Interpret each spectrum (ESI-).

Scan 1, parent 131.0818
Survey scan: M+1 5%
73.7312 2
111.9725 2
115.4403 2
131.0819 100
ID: Ion formula C5H11N2O2-; adduct and structure open. A better scan would help confirm this. It comes off at 2.9 min. Collision energy 57.

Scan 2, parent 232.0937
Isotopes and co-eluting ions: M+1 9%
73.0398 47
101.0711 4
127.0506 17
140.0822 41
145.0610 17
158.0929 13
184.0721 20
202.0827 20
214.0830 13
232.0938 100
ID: Tentatively Ser-Gln, NC(=O)CCC(NC(=O)C(N)CO)C(=O)O or a related isomer (C8H15N3O5, [M-H]-). (p = 0.70). It comes off at 2.9 min. Collision energy 57.
Peak formulas, by exact mass: 73.0398 C2H5N2O- | 101.0711 C4H9N2O- | 127.0506 C5H7N2O2- | 140.0822 C6H10N3O- loss of C2H4O4 | 145.0610 C5H9N2O3- loss of C3H5NO2 | 158.0929 C6H12N3O2- loss of C2H2O3 | 184.0721 C7H10N3O3- loss of CH4O2 | 202.0827 C7H12N3O4- loss of CH2O | 214.0830 C8H12N3O4- loss of H2O | 232.0938 precursor
Possible structures for C8H15N3O5 [M-H]- (probability): 0.70 Ser-Gln, NC(=O)CCC(NC(=O)C(N)CO)C(=O)O | 0.30 something else

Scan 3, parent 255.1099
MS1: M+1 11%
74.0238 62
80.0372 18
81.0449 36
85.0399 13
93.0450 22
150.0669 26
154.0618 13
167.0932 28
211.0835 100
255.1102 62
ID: Ion formula C10H15N4O4-; adduct and structure open. (p = 1.00). It comes off at 3.0 min. Collision energy 57.
Peak formulas, by exact mass: 74.0238 C2H4NO2- | 81.0449 C4H5N2- | 85.0399 C3H5N2O- | 93.0450 C5H5N2- | 150.0669 C7H8N3O- | 154.0618 C6H8N3O2- | 167.0932 C7H11N4O- loss of C3H4O3 | 255.1102 precursor

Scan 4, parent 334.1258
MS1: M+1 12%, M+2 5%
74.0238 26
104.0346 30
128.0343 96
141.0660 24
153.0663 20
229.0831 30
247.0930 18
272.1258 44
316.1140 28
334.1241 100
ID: Tentatively Thr-Glu-Ser, CC(O)C(N)C(=O)NC(CCC(=O)O)C(=O)NC(CO)C(=O)O or a related isomer (C12H21N3O8, [M-H]-). (p = 0.58). It comes off at 3.0 min. Collision energy 57.
Peak formulas, by exact mass: 74.0238 C2H4NO2- | 104.0346 C3H6NO3- | 128.0343 C5H6NO3- | 141.0660 C6H9N2O2- | 153.0663 C7H9N2O2- | 229.0831 C9H13N2O5- | 247.0930 C9H15N2O6- loss of C3H5NO2 | 272.1258 C11H18N3O5- loss of CH2O3 | 316.1140 C12H18N3O7- loss of H2O | 334.1241 precursor
Possible structures for C12H21N3O8 [M-H]- (probability): 0.58 Thr-Glu-Ser, CC(O)C(N)C(=O)NC(CCC(=O)O)C(=O)NC(CO)C(=O)O | 0.42 something else

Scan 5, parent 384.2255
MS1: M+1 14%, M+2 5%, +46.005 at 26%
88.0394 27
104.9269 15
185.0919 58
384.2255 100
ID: Likely formula C17H31N5O5 ([M-H]-, ion C17H30N5O5-). (p = 0.72). It comes off at 3.0 min. Collision energy 57.
Peak formulas, by exact mass: 88.0394 C3H6NO2- | 185.0919 C8H13N2O3- | 384.2255 precursor

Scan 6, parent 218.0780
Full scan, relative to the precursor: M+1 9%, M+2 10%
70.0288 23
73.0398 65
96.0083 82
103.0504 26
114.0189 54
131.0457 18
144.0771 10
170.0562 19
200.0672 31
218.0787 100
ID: Tentatively Ser-Asn, NC(=O)CC(NC(=O)C(N)CO)C(=O)O or a related isomer (C7H13N3O5, [M-H]-). (p = 0.70). It comes off at 3.0 min. Collision energy 57.
Peak formulas, by exact mass: 70.0288 C3H4NO- | 73.0398 C2H5N2O- | 96.0083 C4H2NO2- | 103.0504 C3H7N2O2- | 114.0189 C4H4NO3- | 131.0457 C4H7N2O3- loss of C3H5NO2 | 144.0771 C5H10N3O2- loss of C2H2O3 | 170.0562 C6H8N3O3- loss of CH4O2 | 200.0672 C7H10N3O4- loss of H2O | 218.0787 precursor
Possible structures for C7H13N3O5 [M-H]- (probability): 0.70 Ser-Asn, NC(=O)CC(NC(=O)C(N)CO)C(=O)O | 0.30 something else

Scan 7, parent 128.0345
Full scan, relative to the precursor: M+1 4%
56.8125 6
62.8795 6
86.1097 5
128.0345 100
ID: Ion formula C5H6NO3-; adduct and structure open. A better scan would help confirm this. It comes off at 3.0 min. Collision energy 57.

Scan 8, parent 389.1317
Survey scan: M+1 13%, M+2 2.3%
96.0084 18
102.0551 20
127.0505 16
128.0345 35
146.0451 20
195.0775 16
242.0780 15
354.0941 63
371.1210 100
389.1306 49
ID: Tentatively Asp-Gln-Glu, NC(=O)CCC(NC(=O)C(N)CC(=O)O)C(=O)NC(CCC(=O)O)C(=O)O or a related isomer (C14H22N4O9, [M-H]-). (p = 0.56). It comes off at 3.0 min. Collision energy 57.
Peak formulas, by exact mass: 96.0084 C4H2NO2- | 102.0551 C4H8NO2- | 127.0505 C5H7N2O2- | 128.0345 C5H6NO3- | 146.0451 C5H8NO4- | 195.0775 C9H11N2O3- | 354.0941 C14H16N3O8- loss of H2O + NH3 | 371.1210 C14H19N4O8- loss of H2O | 389.1306 precursor
Possible structures for C14H22N4O9 [M-H]- (probability): 0.56 Asp-Gln-Glu, NC(=O)CCC(NC(=O)C(N)CC(=O)O)C(=O)NC(CCC(=O)O)C(=O)O | 0.04 Asn-Glu-Glu, NC(=O)CC(N)C(=O)NC(CCC(=O)O)C(=O)NC(CCC(=O)O)C(=O)O | 0.40 something else

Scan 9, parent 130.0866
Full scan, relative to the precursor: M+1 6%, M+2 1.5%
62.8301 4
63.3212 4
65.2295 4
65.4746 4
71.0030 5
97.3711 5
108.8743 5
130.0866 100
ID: Tentative composition C6H12NO2-. A better scan would help confirm this. It comes off at 3.0 min. Collision energy 57.

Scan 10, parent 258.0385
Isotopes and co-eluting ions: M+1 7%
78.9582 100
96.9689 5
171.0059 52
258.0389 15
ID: Tentatively glycero-3-phosphoserine, NC(COP(=O)(O)OCC(O)CO)C(=O)O (C6H14NO8P, [M-H]-). Class: Glycerophospholipids. (p = 0.64). It comes off at 3.0 min. Collision energy 57.
Peak formulas, by exact mass: 78.9582 O3P- | 96.9689 H2O4P- | 171.0059 C3H8O6P- loss of C3H5NO2 | 258.0389 precursor
Possible structures for C6H14NO8P [M-H]- (probability): 0.64 glycero-3-phosphoserine, NC(COP(=O)(O)OCC(O)CO)C(=O)O | 0.05 NC(COP(=O)(O)OC(CO)CO)C(=O)O | 0.31 something else

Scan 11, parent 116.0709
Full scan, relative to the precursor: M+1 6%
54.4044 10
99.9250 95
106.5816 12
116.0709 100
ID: Tentative composition C5H10NO2-. A better scan would help confirm this. It comes off at 3.0 min. Collision energy 57.

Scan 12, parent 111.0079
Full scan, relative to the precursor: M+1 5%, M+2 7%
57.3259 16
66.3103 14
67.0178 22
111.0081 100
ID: Ion formula C5H3O3-; adduct and structure open. A better scan would help confirm this. It comes off at 3.0 min. Collision energy 57.

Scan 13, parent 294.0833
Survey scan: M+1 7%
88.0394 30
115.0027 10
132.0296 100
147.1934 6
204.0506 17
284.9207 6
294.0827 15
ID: Tentatively O=C(O)CC(NCC(=O)C(O)C(O)C(O)CO)C(=O)O (C10H17NO9, [M-H]-). Class: Carboxylic acids and derivatives. (p = 0.52). It comes off at 3.0 min. Collision energy 57.
Peak formulas, by exact mass: 88.0394 C3H6NO2- | 115.0027 C4H3O4- | 132.0296 C4H6NO4- | 204.0506 C7H10NO6- loss of C3H6O3 | 294.0827 precursor
Possible structures for C10H17NO9 [M-H]- (probability): 0.52 O=C(O)CC(NCC(=O)C(O)C(O)C(O)CO)C(=O)O | 0.04 O=C(O)CC(NCC1(O)OC(CO)C(O)C1O)C(=O)O | 0.44 something else

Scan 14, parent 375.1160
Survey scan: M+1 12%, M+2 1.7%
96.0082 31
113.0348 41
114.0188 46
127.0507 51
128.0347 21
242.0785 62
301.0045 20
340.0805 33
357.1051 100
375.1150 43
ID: Likely Asp-Glu-Asn, NC(=O)CC(NC(=O)C(CCC(=O)O)NC(=O)C(N)CC(=O)O)C(=O)O or a close isomer (C13H20N4O9, [M-H]-). (p = 0.73). It comes off at 3.0 min. Collision energy 57.
Peak formulas, by exact mass: 96.0082 C4H2NO2- | 113.0348 C4H5N2O2- | 114.0188 C4H4NO3- | 127.0507 C5H7N2O2- | 128.0347 C5H6NO3- | 357.1051 C13H17N4O8- loss of H2O | 375.1150 precursor
Possible structures for C13H20N4O9 [M-H]- (probability): 0.73 Asp-Glu-Asn, NC(=O)CC(NC(=O)C(CCC(=O)O)NC(=O)C(N)CC(=O)O)C(=O)O | 0.27 something else

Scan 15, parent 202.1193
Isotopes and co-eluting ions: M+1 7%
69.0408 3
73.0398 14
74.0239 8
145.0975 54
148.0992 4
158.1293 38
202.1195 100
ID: Likely GK dipeptide, NCCCCC(NC(=O)CN)C(=O)O or a close isomer (C8H17N3O3, [M-H]-). (p = 0.72). It comes off at 3.0 min. Collision energy 57.
Peak formulas, by exact mass: 73.0398 C2H5N2O- | 74.0239 C2H4NO2- | 145.0975 C6H13N2O2- loss of C2H3NO | 158.1293 C7H16N3O- loss of CO2 | 202.1195 precursor
Possible structures for C8H17N3O3 [M-H]- (probability): 0.72 GK dipeptide, NCCCCC(NC(=O)CN)C(=O)O | 0.03 N(6)-glycyl-lysine, NCC(=O)NCCCCC(N)C(=O)O | 0.25 something else

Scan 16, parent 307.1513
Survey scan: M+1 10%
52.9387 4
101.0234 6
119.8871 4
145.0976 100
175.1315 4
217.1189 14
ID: [M-H]- of C12H24N2O7, probably fructosyl-lysine, NC(CCCCNCC(=O)C(O)C(O)C(O)CO)C(=O)O. (p = 0.85). It comes off at 3.0 min. Collision energy 57.
Peak formulas, by exact mass: 101.0234 C4H5O3- | 145.0976 C6H13N2O2- (piece *NCCCCC(N)C(=O)O) | 175.1315 C9H19O3- | 217.1189 C9H17N2O4- (piece *C(O)C(=O)CNCCCCC(N)C(=O)O)
Possible structures for C12H24N2O7 [M-H]- (probability): 0.85 fructosyl-lysine, NC(CCCCNCC(=O)C(O)C(O)C(O)CO)C(=O)O | 0.15 something else

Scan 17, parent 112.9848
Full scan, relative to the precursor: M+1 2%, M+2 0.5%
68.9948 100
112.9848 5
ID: [M-H]- of C2HF3O2, probably Trifluoroacetic acid, O=C(O)C(F)(F)F. Class: Carboxylic acids and derivatives. A better scan would help confirm this. (p = 0.77). It comes off at 3.0 min. Collision energy 57.
Peak formulas, by exact mass: 68.9948 CF3- loss of CO2 | 112.9848 precursor
Possible structures for C2HF3O2 [M-H]- (probability): 0.77 Trifluoroacetic acid, O=C(O)C(F)(F)F | 0.23 something else

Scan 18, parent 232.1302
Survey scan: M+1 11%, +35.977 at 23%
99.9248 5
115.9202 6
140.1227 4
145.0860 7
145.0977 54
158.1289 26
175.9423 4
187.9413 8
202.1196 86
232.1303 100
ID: Tentatively Seryl-lysine, NCCCCC(NC(=O)C(N)CO)C(=O)O or a related isomer (C9H19N3O4, [M-H]-). (p = 0.69). It comes off at 3.0 min. Collision energy 57.
Peak formulas, by exact mass: 145.0860 C7H13O3- loss of C2H5N3O | 145.0977 C6H13N2O2- loss of C3H5NO2 | 158.1289 C7H16N3O- loss of C2H2O3 | 202.1196 C8H16N3O3- loss of CH2O | 232.1303 precursor
Possible structures for C9H19N3O4 [M-H]- (probability): 0.69 Seryl-lysine, NCCCCC(NC(=O)C(N)CO)C(=O)O | 0.31 something else

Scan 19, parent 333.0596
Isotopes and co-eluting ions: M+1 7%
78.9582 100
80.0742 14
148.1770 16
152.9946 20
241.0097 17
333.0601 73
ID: Tentative composition C9H18O11P-. (p = 0.62). It comes off at 3.0 min. Collision energy 57.
Peak formulas, by exact mass: 78.9582 O3P- | 152.9946 C3H6O5P- | 241.0097 C6H10O8P- loss of C3H8O3 | 333.0601 precursor
Possible structures for C9H19O11P [M-H]- (probability): 0.37 Glycerylphosphoinositol, O=P(O)(OCC(O)CO)OC1C(O)C(O)C(O)C(O)C1O | 0.63 something else

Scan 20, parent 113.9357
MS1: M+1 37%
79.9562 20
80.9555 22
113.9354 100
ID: Reads as inorganic or metal-containing ion. A better scan would help confirm this. (p = 0.78). It comes off at 3.1 min. Collision energy 57.

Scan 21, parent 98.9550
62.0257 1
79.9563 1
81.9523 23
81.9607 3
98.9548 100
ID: Reads as inorganic or metal-containing ion. A better scan would help confirm this. (p = 0.78). It comes off at 3.1 min. Collision energy 57.

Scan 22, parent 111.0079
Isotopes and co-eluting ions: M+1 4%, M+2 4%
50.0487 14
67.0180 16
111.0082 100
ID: Likely formula C5H4O3 ([M-H]-, ion C5H3O3-). A better scan would help confirm this. (p = 0.73). It comes off at 3.1 min. Collision energy 57.
Peak formulas, by exact mass: 67.0180 C4H3O- loss of CO2 | 111.0082 precursor
Possible structures for C5H4O3 [M-H]- (probability): 0.29 3-Furoic acid, O=C(O)c1ccoc1 | 0.07 2-Furoic acid, O=C(O)c1ccco1 | 0.03 Itaconic anhydride, C=C1CC(=O)OC1=O | 0.03 5-oxo-2H-furan-3-carbaldehyde, O=CC1=CC(=O)OC1 | 0.58 something else

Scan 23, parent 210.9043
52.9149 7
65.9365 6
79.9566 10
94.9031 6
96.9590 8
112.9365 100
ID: Reads as inorganic or metal-containing ion. (p = 0.80). It comes off at 3.1 min. Collision energy 57.

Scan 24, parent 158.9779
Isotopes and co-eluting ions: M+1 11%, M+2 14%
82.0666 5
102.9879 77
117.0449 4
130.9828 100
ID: Reads as magnesium adduct ion (MgC3H3O6-). A better scan would help confirm this. (p = 0.84). It comes off at 3.1 min. Collision energy 57.

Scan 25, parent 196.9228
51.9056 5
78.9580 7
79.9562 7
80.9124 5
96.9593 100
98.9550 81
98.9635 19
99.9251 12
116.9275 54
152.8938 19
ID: Reads as inorganic or metal-containing ion. (p = 0.80). It comes off at 3.1 min. Collision energy 57.

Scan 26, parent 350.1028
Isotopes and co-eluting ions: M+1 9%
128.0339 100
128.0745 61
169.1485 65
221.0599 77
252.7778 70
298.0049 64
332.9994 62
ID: Tentative composition C20H16NO5-. A better scan would help confirm this. Some main peaks are unassigned, so the spectrum may be mixed. It comes off at 3.1 min. Collision energy 57.

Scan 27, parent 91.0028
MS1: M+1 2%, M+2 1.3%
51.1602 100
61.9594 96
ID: Tentative composition C2H3O4-. Possibly formed in the source. Some main peaks are unassigned, so the spectrum may be mixed. It comes off at 3.1 min. Collision energy 57.

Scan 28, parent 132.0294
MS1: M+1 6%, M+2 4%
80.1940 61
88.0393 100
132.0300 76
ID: Likely formula C4H7NO4 ([M-H]-, ion C4H6NO4-). A better scan would help confirm this. (p = 0.88). It comes off at 3.1 min. Collision energy 57.
Peak formulas, by exact mass: 88.0393 C3H6NO2- loss of CO2 | 132.0300 precursor
Possible structures for C4H7NO4 [M-H]- (probability): 0.43 Aspartic acid, NC(CC(=O)O)C(=O)O | 0.09 Iminodiacetic acid, O=C(O)CNCC(=O)O | 0.48 something else

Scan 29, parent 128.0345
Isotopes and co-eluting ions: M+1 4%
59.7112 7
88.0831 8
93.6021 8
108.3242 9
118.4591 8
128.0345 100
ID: Tentative composition C5H6NO3-. A better scan would help confirm this. It comes off at 3.1 min. Collision energy 57.

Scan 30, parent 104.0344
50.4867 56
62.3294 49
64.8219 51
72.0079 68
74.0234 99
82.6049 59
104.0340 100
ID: Ion formula C3H6NO3-; adduct and structure open. A better scan would help confirm this. It comes off at 3.1 min. Collision energy 57.

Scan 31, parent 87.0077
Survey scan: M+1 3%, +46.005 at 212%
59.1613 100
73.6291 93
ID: Ion formula C3H3O3-; adduct and structure open. This ion alone may not settle the call. Some main peaks are unassigned, so the spectrum may be mixed. It comes off at 3.1 min. Collision energy 57.

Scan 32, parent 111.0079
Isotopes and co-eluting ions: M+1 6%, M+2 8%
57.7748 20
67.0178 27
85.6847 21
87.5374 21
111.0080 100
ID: Ion formula C5H3O3-; adduct and structure open. A better scan would help confirm this. It comes off at 3.1 min. Collision energy 57.

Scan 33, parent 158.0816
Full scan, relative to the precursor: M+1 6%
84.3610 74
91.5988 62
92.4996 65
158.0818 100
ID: Tentative composition C7H12NO3-. A better scan would help confirm this. Some main peaks are unassigned, so the spectrum may be mixed. It comes off at 3.1 min. Collision energy 57.

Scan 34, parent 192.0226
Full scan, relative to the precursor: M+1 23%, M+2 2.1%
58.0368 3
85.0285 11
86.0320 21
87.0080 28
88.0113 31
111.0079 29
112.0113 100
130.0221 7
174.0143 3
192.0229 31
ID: Tentative composition C6H7O7-. What was isolated is the M+1 isotope of that ion. It comes off at 3.2 min. Collision energy 57.

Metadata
MS platform: Thermo Q Exactive HF hybrid Orbitrap
Preparation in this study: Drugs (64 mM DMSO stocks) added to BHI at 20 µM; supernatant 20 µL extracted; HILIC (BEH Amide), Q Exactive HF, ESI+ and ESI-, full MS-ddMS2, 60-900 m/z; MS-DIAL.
Material: bacterial growth medium
Medium: Brain Heart Infusion
Dose: 20 µM
Run type: medium control
Run details: factor: Ethambutol
Study: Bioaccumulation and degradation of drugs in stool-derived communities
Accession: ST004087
